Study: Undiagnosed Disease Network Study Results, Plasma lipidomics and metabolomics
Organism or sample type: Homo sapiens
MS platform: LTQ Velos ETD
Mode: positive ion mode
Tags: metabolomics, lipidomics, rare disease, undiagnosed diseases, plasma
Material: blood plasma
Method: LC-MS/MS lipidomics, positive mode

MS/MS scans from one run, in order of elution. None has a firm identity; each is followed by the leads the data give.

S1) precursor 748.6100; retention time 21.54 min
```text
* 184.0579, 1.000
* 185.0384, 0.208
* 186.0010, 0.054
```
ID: Best ion formula, uncertain: C42H85NO7P+. What was isolated is the M+2 isotope of that ion.

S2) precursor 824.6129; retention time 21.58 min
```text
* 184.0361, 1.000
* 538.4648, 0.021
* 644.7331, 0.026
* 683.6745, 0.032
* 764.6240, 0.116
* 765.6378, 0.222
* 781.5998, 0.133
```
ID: Best ion formula, uncertain: C47H87NO8P+.
Peaks: m/z 184.0361 C4H11NO5P+

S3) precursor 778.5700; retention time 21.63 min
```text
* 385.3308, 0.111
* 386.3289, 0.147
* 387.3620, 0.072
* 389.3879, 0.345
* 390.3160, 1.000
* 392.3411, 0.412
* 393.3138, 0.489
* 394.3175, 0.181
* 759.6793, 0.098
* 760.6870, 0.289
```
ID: The ion is C45H81NO7P+. Likely class: Glycerophospholipids. A better scan would help confirm this.
Peaks: m/z 393.3138 C28H41O+; m/z 390.3160 C28H40N+; m/z 387.3620 C27H47O+; m/z 385.3308 C23H45O4+

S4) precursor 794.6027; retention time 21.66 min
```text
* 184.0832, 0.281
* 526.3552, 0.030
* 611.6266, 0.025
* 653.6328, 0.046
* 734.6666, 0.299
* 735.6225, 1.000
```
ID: Best ion formula, uncertain: C46H85NO7P+. A better scan would help confirm this. Some main peaks are unassigned, so the spectrum may be mixed.

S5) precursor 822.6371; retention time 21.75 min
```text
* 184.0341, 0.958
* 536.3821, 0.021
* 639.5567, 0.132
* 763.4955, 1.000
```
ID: Best ion formula, uncertain: C48H89NO7P+. A better scan would help confirm this. Some main peaks are unassigned, so the spectrum may be mixed.

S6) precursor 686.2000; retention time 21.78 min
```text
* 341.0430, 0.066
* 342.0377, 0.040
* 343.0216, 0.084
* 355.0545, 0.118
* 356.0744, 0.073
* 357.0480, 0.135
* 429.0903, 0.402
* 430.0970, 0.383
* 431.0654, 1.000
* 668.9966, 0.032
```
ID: Reads as siloxane background ion. A better scan would help confirm this.

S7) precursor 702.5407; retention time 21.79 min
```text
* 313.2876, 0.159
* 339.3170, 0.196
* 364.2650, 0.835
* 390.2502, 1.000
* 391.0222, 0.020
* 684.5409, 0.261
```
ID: Best ion formula, uncertain: C39H77NO7P+. A better scan would help confirm this.

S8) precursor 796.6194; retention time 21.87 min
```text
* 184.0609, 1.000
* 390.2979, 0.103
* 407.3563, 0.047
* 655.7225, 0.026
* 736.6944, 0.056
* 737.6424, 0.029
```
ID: Probably PC 38:2, C46H88NO8P, as [M+H-H2O]+.
Peaks: m/z 184.0609 C8H10NO4+

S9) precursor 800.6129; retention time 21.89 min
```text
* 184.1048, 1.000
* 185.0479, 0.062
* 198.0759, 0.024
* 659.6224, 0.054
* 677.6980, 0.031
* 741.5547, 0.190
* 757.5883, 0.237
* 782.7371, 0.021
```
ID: Best ion formula, uncertain: C45H87NO8P+. A better scan would help confirm this. Some main peaks are unassigned, so the spectrum may be mixed.

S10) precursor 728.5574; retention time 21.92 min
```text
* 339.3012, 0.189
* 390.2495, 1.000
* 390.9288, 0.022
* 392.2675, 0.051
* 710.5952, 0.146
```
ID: Best ion formula, uncertain: C41H79NO7P+. A better scan would help confirm this.

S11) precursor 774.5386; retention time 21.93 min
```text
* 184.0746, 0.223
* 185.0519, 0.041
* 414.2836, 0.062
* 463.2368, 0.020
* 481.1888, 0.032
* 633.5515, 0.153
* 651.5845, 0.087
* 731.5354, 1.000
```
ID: Best ion formula, uncertain: C45H77NO7P+.
Peaks: m/z 731.5354 C44H76O6P+ loss of HNCO; m/z 184.0746 C12H10NO+

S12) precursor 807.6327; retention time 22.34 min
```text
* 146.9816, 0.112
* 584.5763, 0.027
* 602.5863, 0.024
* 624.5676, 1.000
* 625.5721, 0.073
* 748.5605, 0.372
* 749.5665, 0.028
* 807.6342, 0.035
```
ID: Tentatively the lipid SM 40:2;O2 (C45H89N2O6P, [M+Na]+).
Peaks: m/z 807.6342 C45H89N2NaO6P+ (precursor); m/z 748.5605 C42H80NNaO6P+ loss of C3H9N; m/z 624.5676 C40H75NNaO2+; m/z 146.9816 C2H5NaO4P+

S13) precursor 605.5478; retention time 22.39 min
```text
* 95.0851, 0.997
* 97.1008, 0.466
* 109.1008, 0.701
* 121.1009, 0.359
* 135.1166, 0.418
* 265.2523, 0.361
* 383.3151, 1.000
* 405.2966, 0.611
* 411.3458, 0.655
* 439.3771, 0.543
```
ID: C39H73O4+; most likely C39H74O5 as [M+H-H2O]+. No structure assigned. Likely class: Glycerolipids.
Peaks: m/z 439.3771 C27H51O4+; m/z 411.3458 C25H47O4+; m/z 383.3151 C23H43O4+; m/z 265.2523 C18H33O+; m/z 135.1166 C10H15+; m/z 121.1009 C9H13+; m/z 109.1008 C8H13+; m/z 97.1008 C7H13+; m/z 95.0851 C7H11+

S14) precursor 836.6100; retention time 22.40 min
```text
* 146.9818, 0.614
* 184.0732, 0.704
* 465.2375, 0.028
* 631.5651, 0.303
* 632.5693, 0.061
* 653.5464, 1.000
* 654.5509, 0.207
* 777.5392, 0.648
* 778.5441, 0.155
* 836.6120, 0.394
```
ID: Tentatively the lipid PC 38:2 (C46H88NO8P, [M+Na]+). This ion alone may not settle the call.
Peaks: m/z 836.6120 C46H88NNaO8P+ (precursor); m/z 777.5392 C43H79NaO8P+ loss of C3H9N; m/z 631.5651 C41H75O4+; m/z 146.9818 C2H5NaO4P+

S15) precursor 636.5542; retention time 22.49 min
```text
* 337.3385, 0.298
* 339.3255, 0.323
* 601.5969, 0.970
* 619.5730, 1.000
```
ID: Best ion formula, uncertain: C39H74NO5+. A better scan would help confirm this. Some main peaks are unassigned, so the spectrum may be mixed.
